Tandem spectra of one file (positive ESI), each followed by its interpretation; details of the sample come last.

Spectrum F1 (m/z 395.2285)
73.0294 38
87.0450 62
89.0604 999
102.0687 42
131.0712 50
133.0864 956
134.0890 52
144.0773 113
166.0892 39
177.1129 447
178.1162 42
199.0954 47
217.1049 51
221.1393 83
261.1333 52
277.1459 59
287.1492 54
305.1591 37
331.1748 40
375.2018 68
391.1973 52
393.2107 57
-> Likely magnesium adduct ion: MgC18H33N3O5+. Estimated probability 0.52. Observed at 4.2 min.

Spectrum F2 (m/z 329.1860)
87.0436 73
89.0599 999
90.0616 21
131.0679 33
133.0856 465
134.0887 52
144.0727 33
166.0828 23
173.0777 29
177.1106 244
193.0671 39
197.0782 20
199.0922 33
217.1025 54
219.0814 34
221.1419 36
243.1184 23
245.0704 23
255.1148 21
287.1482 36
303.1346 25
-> Small ions: 89.0599 C4H9O2+, 87.0436 C4H7O2+. No formula scored well. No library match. Observed at 4.0 min.

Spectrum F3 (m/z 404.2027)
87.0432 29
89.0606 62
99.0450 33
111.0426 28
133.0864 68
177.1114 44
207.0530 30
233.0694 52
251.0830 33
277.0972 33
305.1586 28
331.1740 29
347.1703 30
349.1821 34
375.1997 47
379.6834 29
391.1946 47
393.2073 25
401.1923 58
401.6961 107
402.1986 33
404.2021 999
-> Tentative composition C20H31NNaO6+. This ion alone may not settle the call. Estimated probability 0.77. Observed at 4.1 min.
Peak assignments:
  177.1114 C8H17O4+
  133.0864 C6H13O3+
  99.0450 C5H7O2+
  89.0606 C4H9O2+
  87.0432 C4H7O2+

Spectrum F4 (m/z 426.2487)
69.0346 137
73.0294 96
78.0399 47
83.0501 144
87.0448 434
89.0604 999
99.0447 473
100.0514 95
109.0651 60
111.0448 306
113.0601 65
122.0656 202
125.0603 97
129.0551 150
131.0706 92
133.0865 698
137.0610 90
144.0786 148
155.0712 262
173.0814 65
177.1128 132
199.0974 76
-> Tentative composition C22H36NO7+. This scan alone may not settle the call. Estimated probability 0.73. Observed at 4.2 min.
Peak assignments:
  199.0974 C10H15O4+
  177.1128 C8H17O4+
  173.0814 C8H13O4+
  155.0712 C8H11O3+
  144.0786 C10H10N+
  133.0865 C6H13O3+
  131.0706 C6H11O3+
  129.0551 C6H9O3+
  125.0603 C7H9O2+
  113.0601 C6H9O2+
  111.0448 C6H7O2+
  109.0651 C7H9O+
  99.0447 C5H7O2+
  89.0604 C4H9O2+
  87.0448 C4H7O2+
  83.0501 C5H7O+
  73.0294 C3H5O2+
  69.0346 C4H5O+

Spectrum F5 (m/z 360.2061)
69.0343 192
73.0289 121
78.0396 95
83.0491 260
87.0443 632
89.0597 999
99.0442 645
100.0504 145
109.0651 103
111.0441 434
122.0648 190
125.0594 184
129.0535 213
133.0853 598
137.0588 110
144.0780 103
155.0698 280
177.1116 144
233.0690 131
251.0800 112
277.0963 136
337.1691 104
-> Small ions: 89.0597 C4H9O2+, 87.0443 C4H7O2+, 73.0289 C3H5O2+. No formula scored well. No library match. Observed at 4.0 min.

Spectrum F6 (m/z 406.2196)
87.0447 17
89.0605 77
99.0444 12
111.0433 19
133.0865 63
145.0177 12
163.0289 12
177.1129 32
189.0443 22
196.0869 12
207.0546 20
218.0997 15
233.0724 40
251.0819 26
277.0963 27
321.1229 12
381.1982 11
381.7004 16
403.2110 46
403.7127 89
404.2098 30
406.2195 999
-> Small ions: 89.0605 C4H9O2+, 87.0447 C4H7O2+. No formula scored well. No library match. Observed at 4.2 min.

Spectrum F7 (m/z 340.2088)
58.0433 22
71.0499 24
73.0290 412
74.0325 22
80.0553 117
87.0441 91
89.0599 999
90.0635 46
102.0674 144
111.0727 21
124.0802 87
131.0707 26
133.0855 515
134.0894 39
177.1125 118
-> Small ions: 89.0599 C4H9O2+, 87.0441 C4H7O2+, 73.0290 C3H5O2+. Tentative formulas, best first: C18H30NO5+ (73% of fragment height). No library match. Observed at 4.1 min.

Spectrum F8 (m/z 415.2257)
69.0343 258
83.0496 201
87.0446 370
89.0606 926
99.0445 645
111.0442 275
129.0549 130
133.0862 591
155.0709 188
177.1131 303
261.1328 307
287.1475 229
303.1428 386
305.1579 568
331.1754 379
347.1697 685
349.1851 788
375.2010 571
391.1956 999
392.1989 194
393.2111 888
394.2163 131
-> Small ions: 89.0606 C4H9O2+, 87.0446 C4H7O2+. No formula scored well. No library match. Observed at 4.2 min.

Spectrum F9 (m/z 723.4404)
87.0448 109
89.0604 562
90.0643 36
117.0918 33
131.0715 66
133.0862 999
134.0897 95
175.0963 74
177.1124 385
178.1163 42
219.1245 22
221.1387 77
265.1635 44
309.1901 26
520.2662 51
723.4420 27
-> [M+H]+ of C32H66O17; best candidate, uncertain: HO-PEG16-OH, OCCOCCOCCOCCOCCOCCOCCOCCOCCOCCOCCOCCOCCOCCOCCOCCO. Likely class: Organooxygen compounds. Estimated probability 0.69. Observed at 4.1 min.
Peak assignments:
  723.4420 precursor
  265.1635 C12H25O6+
  221.1387 C10H21O5+
  177.1124 C8H17O4+
  175.0963 C8H15O4+
  133.0862 C6H13O3+
  131.0715 C6H11O3+
  89.0604 C4H9O2+
  87.0448 C4H7O2+
Chance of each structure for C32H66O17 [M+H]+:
  69% HO-PEG16-OH, OCCOCCOCCOCCOCCOCCOCCOCCOCCOCCOCCOCCOCCOCCOCCOCCO
  31% something else

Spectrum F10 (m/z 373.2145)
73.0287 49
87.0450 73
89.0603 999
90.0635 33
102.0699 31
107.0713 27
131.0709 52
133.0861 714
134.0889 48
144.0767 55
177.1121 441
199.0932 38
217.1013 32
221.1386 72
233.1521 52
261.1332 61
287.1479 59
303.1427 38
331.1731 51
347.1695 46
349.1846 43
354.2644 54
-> Likely magnesium adduct ion: MgC17H35NO4S+. Estimated probability 0.54. Observed at 4.1 min.

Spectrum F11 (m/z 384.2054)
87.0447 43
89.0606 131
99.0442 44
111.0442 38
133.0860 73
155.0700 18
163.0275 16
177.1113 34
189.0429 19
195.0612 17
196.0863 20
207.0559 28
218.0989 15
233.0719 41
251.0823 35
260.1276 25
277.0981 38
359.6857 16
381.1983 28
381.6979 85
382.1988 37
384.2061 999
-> Small ions: 89.0606 C4H9O2+, 87.0447 C4H7O2+. No formula scored well. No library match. Observed at 4.1 min.

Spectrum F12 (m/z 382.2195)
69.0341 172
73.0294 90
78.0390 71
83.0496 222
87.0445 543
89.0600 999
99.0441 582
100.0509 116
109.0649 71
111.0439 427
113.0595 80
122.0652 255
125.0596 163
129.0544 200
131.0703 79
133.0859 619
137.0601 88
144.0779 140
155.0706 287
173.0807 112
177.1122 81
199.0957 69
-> Tentative composition C20H32NO6+. This scan alone may not settle the call. Estimated probability 0.76. Observed at 4.1 min.
Peak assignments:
  199.0957 C10H15O4+
  177.1122 C8H17O4+
  173.0807 C8H13O4+
  155.0706 C8H11O3+
  137.0601 C8H9O2+
  133.0859 C6H13O3+
  131.0703 C6H11O3+
  129.0544 C6H9O3+
  125.0596 C7H9O2+
  113.0595 C6H9O2+
  111.0439 C6H7O2+
  109.0649 C7H9O+
  99.0441 C5H7O2+
  89.0600 C4H9O2+
  87.0445 C4H7O2+
  83.0496 C5H7O+
  73.0294 C3H5O2+
  69.0341 C4H5O+

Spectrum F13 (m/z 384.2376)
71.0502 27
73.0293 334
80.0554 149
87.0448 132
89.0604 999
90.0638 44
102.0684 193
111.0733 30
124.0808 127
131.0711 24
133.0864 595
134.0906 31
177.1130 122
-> Small ions: 89.0604 C4H9O2+, 87.0448 C4H7O2+, 73.0293 C3H5O2+. No formula scored well. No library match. Observed at 4.2 min.

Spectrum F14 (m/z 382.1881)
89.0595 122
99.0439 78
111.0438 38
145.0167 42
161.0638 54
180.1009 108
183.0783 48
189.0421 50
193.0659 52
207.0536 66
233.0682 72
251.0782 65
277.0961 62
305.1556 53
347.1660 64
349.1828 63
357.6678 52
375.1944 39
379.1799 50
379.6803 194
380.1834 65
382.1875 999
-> Tentative composition C19H28NO7+. The call may need more than this one scan. Estimated probability 0.57. Observed at 4.0 min.
Peak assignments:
  305.1556 C14H25O7+ loss of C5H3N
  193.0659 C14H9O+
  183.0783 C13H11O+
  180.1009 C10H14NO2+
  111.0438 C6H7O2+
  99.0439 C5H7O2+
  89.0595 C4H9O2+

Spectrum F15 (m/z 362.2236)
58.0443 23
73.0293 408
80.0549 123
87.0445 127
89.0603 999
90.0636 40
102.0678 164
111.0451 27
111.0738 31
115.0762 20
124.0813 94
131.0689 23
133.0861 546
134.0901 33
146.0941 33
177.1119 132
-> Small ions: 89.0603 C4H9O2+, 87.0445 C4H7O2+, 73.0293 C3H5O2+. No formula scored well. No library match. Observed at 4.1 min.

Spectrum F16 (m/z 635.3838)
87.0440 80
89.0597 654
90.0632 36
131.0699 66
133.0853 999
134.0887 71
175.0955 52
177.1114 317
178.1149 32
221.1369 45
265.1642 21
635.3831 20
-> [M+H]+ of C28H58O15, probably HO-PEG14-OH, OCCOCCOCCOCCOCCOCCOCCOCCOCCOCCOCCOCCOCCOCCO. Estimated probability 0.82. Observed at 4.0 min.
Peak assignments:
  635.3831 precursor
  221.1369 C10H21O5+ from *CCOCCOCCOCCOCCO
  177.1114 C8H17O4+ from *CCOCCOCCOCCO
  175.0955 C8H15O4+
  133.0853 C6H13O3+ from *CCOCCOCCO
  131.0699 C6H11O3+
  89.0597 C4H9O2+ from *CCOCCO
  87.0440 C4H7O2+
Chance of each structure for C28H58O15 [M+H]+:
  82% HO-PEG14-OH, OCCOCCOCCOCCOCCOCCOCCOCCOCCOCCOCCOCCOCCOCCO
  18% something else

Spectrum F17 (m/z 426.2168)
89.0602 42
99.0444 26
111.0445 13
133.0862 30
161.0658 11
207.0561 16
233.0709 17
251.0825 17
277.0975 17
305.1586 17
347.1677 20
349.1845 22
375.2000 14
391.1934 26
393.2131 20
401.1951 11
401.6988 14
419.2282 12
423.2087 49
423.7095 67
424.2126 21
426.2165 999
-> Small ions: 89.0602 C4H9O2+. No formula scored well. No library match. Observed at 4.2 min.

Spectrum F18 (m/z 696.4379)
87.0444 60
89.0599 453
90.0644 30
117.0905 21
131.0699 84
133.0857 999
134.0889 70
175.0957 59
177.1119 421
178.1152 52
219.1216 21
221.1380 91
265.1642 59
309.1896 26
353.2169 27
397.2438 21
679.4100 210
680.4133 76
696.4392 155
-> Likely HO-PEG15-OH, OCCOCCOCCOCCOCCOCCOCCOCCOCCOCCOCCOCCOCCOCCOCCO or a close isomer (C30H62O16, [M+NH4]+). This scan alone may not settle the call. Estimated probability 0.73. Observed at 4.1 min.
Peak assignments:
  696.4392 precursor
  679.4100 C30H63O16+ loss of NH3
  265.1642 C12H25O6+
  221.1380 C10H21O5+
  177.1119 C8H17O4+
  175.0957 C8H15O4+
  133.0857 C6H13O3+
  131.0699 C6H11O3+
  89.0599 C4H9O2+
  87.0444 C4H7O2+
Chance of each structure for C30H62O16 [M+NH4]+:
  39% HO-PEG15-OH, OCCOCCOCCOCCOCCOCCOCCOCCOCCOCCOCCOCCOCCOCCOCCO
  61% something else

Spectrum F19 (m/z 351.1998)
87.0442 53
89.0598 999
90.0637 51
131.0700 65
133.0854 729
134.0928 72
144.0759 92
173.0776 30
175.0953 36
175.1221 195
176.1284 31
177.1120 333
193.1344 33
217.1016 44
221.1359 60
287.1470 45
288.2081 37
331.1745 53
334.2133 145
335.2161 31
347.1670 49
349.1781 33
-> Small ions: 89.0598 C4H9O2+, 87.0442 C4H7O2+. No formula scored well. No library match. Observed at 4.1 min.

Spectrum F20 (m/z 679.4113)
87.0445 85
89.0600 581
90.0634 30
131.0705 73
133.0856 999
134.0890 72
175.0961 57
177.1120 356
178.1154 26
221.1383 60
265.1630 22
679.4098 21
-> [M+H]+ of C30H62O16; best candidate, uncertain: HO-PEG15-OH, OCCOCCOCCOCCOCCOCCOCCOCCOCCOCCOCCOCCOCCOCCOCCO. Estimated probability 0.69. Observed at 4.1 min.
Peak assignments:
  679.4098 precursor
  221.1383 C10H21O5+
  177.1120 C8H17O4+
  175.0961 C8H15O4+
  133.0856 C6H13O3+
  131.0705 C6H11O3+
  89.0600 C4H9O2+
  87.0445 C4H7O2+
Chance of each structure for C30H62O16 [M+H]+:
  69% HO-PEG15-OH, OCCOCCOCCOCCOCCOCCOCCOCCOCCOCCOCCOCCOCCOCCOCCO
  31% something else

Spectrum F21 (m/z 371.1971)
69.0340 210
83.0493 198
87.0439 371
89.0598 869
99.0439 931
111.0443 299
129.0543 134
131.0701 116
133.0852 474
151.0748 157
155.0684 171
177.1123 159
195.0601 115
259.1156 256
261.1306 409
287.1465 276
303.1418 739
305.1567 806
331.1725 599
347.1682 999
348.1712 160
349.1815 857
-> Small ions: 89.0598 C4H9O2+, 87.0439 C4H7O2+. No formula scored well. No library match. Observed at 4.0 min.

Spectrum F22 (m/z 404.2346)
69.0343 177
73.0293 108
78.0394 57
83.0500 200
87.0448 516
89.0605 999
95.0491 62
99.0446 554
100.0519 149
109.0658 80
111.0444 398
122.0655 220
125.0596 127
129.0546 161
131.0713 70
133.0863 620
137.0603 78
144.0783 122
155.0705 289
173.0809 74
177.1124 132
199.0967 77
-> Tentative composition C22H34N3O2S+. The call may need more than this one scan. Estimated probability 0.57. Observed at 4.1 min.
Peak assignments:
  137.0603 C8H9O2+
  125.0596 C7H9O2+
  111.0444 C6H7O2+
  109.0658 C7H9O+
  99.0446 C5H7O2+
  95.0491 C6H7O+
  87.0448 C4H7O2+
  83.0500 C5H7O+
  73.0293 C3H5O2+
  69.0343 C4H5O+

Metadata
Organism: Homo sapiens
Mass spectrometer: maXis
Sample: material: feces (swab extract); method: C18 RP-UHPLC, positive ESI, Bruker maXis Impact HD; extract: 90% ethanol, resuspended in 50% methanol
Project: feeding study
Accession: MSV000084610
